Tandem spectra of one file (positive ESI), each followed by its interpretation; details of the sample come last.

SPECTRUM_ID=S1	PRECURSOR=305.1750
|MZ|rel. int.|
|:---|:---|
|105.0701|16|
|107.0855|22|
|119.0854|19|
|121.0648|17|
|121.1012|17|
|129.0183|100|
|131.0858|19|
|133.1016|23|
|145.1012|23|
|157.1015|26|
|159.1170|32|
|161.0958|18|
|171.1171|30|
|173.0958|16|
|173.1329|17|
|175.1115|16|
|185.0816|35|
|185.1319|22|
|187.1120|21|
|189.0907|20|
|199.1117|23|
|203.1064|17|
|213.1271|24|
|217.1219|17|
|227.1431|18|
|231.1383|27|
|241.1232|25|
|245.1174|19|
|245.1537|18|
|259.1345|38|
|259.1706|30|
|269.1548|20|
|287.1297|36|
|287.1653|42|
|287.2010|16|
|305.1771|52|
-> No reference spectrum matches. No formula scored well. Mass differences fit H2O to 287.1653, 2 H2O to 269.1548, CH2O2 to 259.1706, C6H10O4 to 159.1170. Small ions: 173.1329 C13H17+, 171.1171 C13H15+, 159.1170 C12H15+, 157.1015 C12H13+, 145.1012 C11H13+, 133.1016 C10H13+, 131.0858 C10H11+, 129.0183 C5H5O4+, 121.1012 C9H13+, 121.0648 C8H9O+, 119.0854 C9H11+, 107.0855 C8H11+, 105.0701 C8H9+. Elutes at 0.4 min.

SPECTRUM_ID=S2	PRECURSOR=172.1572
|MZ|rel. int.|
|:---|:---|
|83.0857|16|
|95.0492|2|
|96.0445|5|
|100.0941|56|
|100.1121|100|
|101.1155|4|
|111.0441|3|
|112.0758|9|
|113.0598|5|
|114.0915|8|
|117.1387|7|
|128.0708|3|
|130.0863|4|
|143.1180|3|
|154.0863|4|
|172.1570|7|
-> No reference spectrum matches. No formula scored well. Small ions: 117.1387 C6H17N2+, 114.0915 C6H12NO+, 100.1121 C6H14N+. Elutes at 2.3 min.

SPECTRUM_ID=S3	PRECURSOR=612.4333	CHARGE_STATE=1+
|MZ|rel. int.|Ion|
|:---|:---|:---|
|96.0809|8|C6H10N+|
|100.0758|7|C5H10NO+|
|100.1121|20|C6H14N+|
|111.0442|11|C6H7O2+|
|114.0915|68|C6H12NO+|
|128.0707|21|C6H10NO2+|
|129.0911|8|C7H13O2+|
|140.0708|5|C7H10NO2+|
|146.1177|8|C7H16NO2+|
|182.1542|21|C11H20NO+|
|209.1651|29|C12H21N2O+|
|210.1491|100|C12H20NO2+|
|226.1917|4|C12H24N3O+|
|227.1757|16|C12H23N2O2+|
|228.1598|21|C12H22NO3+|
|241.1910|5|C13H25N2O2+|
|242.1753|67|C13H24NO3+|
|244.2023|7|C12H26N3O2+|
|259.2020|19|C13H27N2O3+|
|322.2494|5|C18H32N3O2+|
|336.2283|10|C18H30N3O3+|
|337.2126|17|C18H29N2O4+|
|341.2438|5|C18H33N2O4+|
|354.2389|8|C18H32N3O4+|
|354.2767|5||
|355.2597|36|C19H35N2O4+|
|369.2388|8|C19H33N2O5+|
|372.2860|10|C19H38N3O4+|
|436.3184|4|C24H42N3O4+|
|453.3432|4|C24H45N4O4+|
|468.3439|40|C25H46N3O5+|
|485.3706|19|C25H49N4O5+|
|580.4083|6|C30H54N5O6+ (loss of CH4O)|
|594.4240|9|C31H56N5O6+ (loss of H2O)|
|595.4073|25|C31H55N4O7+ (loss of NH3)|
|612.4340|74|C31H58N5O7+ precursor|
-> Ion C31H58N5O7+, likely [M+H]+ of C31H57N5O7; structure open. Likely class: Fatty Acyls. Elutes at 5.5 min.

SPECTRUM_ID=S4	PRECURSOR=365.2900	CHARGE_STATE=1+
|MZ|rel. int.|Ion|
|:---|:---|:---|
|81.0701|27|C6H9+|
|83.0857|100|C6H11+|
|85.0649|16|C5H9O+|
|89.0598|84|C4H9O2+|
|93.0699|15|C7H9+|
|95.0856|22|C7H11+|
|97.1013|36|C7H13+|
|103.0754|13|C5H11O2+|
|105.0700|21|C8H9+|
|107.0856|20|C8H11+|
|109.0649|15|C7H9O+|
|109.1013|20|C8H13+|
|119.0856|19|C9H11+|
|121.1012|18|C9H13+|
|123.0805|13|C8H11O+|
|131.0856|14|C10H11+|
|133.0860|92|C6H13O3+|
|133.1008|14|C10H13+|
|135.0805|14|C9H11O+|
|145.1013|17|C11H13+|
|149.0963|14|C10H13O+|
|157.1013|19|C12H13+|
|159.1170|17|C12H15+|
|171.1169|16|C13H15+|
|175.1120|14|C12H15O+|
|209.1380|39|C9H21O5+|
|213.1277|13||
|227.1433|14||
|269.1538|18||
|283.1691|17||
|287.1644|20||
|301.1799|17||
|315.1590|15||
|315.1956|13||
|333.1696|16||
|347.1854|20||
-> Ion formula probably C19H41O6+. Elutes at 9.2 min.
Structure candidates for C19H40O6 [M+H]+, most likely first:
CCCCCCCCCC(O)COCCOCCOCCOCCO: 0.13
3,6,9,12,15-Pentaoxatetracosan-1-ol, CCCCCCCCCOCCOCCOCCOCCOCCO: 0.07
COC(CCO)C(C)C(O)CCC(C)C(OC)C(C)C(O)C(C)CO: 0.05
CCCCCC(C)CCOCCOCCOCCOCCOCCO: 0.04
something else: 0.71

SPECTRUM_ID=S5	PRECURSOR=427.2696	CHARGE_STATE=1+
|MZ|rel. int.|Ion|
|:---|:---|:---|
|81.0701|25|C6H9+|
|93.0700|30|C7H9+|
|95.0493|11|C6H7O+|
|95.0856|100|C7H11+|
|97.0285|25|C5H5O2+|
|105.0700|12|C8H9+|
|107.0493|23|C7H7O+|
|107.0856|32|C8H11+|
|109.0649|9|C7H9O+|
|109.1013|31|C8H13+|
|119.0856|13|C9H11+|
|121.1013|15|C9H13+|
|123.0805|16|C8H11O+|
|131.0856|9|C10H11+|
|133.1013|12|C10H13+|
|135.0806|27|C9H11O+|
|137.0963|25|C9H13O+|
|139.1118|9|C9H15O+|
|143.0857|11|C11H11+|
|145.1013|9|C11H13+|
|147.1169|9|C11H15+|
|149.1327|33|C11H17+|
|165.1276|29|C11H17O+|
|169.0861|16|C9H13O3+|
|171.0654|96|C8H11O4+|
|173.1327|11|C13H17+|
|183.1169|10|C14H15+|
|189.0912|10|C12H13O2+|
|191.1432|11|C13H19O+|
|203.0914|11|C9H15O5+|
|221.1168|11|C13H17O3+|
|273.1489|11||
|305.1750|17||
|323.1850|9|C18H27O5+|
|324.3265|74||
|337.2019|12|C19H29O5+ (loss of C4H10O2)|
-> Ion C23H39O7+, likely [M+H]+ of C23H38O7; structure open. Elutes at 10.6 min.

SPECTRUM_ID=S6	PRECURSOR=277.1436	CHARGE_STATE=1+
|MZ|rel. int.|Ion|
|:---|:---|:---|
|80.9482|15||
|81.0701|12|C6H9+|
|93.0700|12|C7H9+|
|95.0857|12|C7H11+|
|105.0701|17|C8H9+|
|107.0856|13|C8H11+|
|109.0648|16|C7H9O+|
|119.0858|22|C9H11+|
|131.0855|15|C10H11+|
|133.1012|18|C10H13+|
|145.1014|23|C11H13+|
|147.0807|11|C10H11O+|
|149.0236|100|C8H5O3+|
|149.0962|15|C10H13O+|
|157.1011|13|C12H13+|
|159.1172|23|C12H15+|
|161.0963|13|C11H13O+|
|171.1168|11|C13H15+|
|173.0966|20|C12H13O+|
|173.1331|20|C13H17+|
|175.1122|14|C12H15O+|
|177.0912|17|C11H13O2+|
|187.1120|21|C13H15O+ (loss of C3H6O3)|
|191.1069|18|C12H15O2+ (loss of C4H6O2)|
|201.0915|12|C13H13O2+ (loss of C3H8O2)|
|201.1279|19|C14H17O+ (loss of C2H4O3)|
|205.1225|14|C13H17O2+ (loss of C3H4O2)|
|215.1071|14|C14H15O2+ (loss of C2H6O2)|
|215.1428|15|C15H19O+ (loss of CH2O3)|
|219.1014|20|C13H15O3+ (loss of C3H6O)|
|219.1373|16|C14H19O2+ (loss of C2H2O2)|
|233.1175|18|C14H17O3+ (loss of C2H4O)|
|233.1543|27|C15H21O2+ (loss of CO2)|
|243.1390|20||
|261.1107|20||
|261.1493|39||
-> Ion formula probably C16H21O4+. Elutes at 13.8 min.

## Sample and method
Source given for the study: environmental samples
Instrument: Q Exactive
Study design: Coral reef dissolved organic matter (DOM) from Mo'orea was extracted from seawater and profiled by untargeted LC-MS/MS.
Setting: coral reef, Mo'orea
Method: Q Exactive LC-MS/MS, PPL extract
Material: seawater DOM (PPL extract)
Study: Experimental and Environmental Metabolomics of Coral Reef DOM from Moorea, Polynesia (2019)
